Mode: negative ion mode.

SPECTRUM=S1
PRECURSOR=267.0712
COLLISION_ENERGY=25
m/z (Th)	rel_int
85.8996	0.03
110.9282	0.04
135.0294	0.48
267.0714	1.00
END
Tentative composition C10H11N4O5-. This scan alone may not settle the call. Retention 174 s.

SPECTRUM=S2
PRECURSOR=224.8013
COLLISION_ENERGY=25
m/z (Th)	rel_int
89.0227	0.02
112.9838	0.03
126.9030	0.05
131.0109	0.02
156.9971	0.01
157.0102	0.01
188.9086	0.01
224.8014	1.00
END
Likely inorganic or metal-containing ion. This scan alone may not settle the call. Retention 174 s.

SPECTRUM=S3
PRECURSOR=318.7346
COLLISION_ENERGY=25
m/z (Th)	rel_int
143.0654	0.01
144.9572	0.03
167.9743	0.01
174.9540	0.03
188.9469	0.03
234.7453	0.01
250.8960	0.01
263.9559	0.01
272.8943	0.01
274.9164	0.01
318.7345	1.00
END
Likely inorganic or metal-containing ion. Retention 175 s.

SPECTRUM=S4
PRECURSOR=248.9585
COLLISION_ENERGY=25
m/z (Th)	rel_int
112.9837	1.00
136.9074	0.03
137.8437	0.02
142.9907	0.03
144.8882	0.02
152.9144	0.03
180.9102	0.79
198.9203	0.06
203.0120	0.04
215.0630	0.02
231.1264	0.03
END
Likely inorganic or metal-containing ion. The spectrum may be mixed. Retention 175 s.

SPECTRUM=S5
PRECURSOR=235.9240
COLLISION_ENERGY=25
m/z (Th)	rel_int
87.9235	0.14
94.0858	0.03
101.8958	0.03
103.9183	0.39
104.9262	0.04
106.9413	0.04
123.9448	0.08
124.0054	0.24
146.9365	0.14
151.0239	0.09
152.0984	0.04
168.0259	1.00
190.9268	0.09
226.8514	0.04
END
Likely inorganic or metal-containing ion. This scan alone may not settle the call. Retention 175 s.

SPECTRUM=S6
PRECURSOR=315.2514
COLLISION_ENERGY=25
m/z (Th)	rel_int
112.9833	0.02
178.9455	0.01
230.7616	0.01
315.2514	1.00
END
The ion is C18H35O4-. This scan alone may not settle the call. Retention 176 s.

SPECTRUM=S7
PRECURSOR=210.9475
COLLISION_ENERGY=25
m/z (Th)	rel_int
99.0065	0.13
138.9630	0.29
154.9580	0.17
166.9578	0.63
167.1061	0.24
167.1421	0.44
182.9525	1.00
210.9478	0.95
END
Likely inorganic or metal-containing ion. Retention 176 s.

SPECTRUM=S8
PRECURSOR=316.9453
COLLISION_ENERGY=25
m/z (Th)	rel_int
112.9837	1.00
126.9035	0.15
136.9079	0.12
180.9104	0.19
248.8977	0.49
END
Likely inorganic or metal-containing ion. The spectrum may be mixed. Retention 176 s.

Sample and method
Sample origin: Mus musculus
MS platform: Thermo Q Exactive Plus Orbitrap
Study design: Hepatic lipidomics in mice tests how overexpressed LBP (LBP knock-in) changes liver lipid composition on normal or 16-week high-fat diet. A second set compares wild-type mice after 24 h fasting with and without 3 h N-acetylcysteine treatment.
Material: liver
Treatment: normal diet
Time: 16 weeks
Method: negative mode, reversed phase C18
Genotype: wild type
Data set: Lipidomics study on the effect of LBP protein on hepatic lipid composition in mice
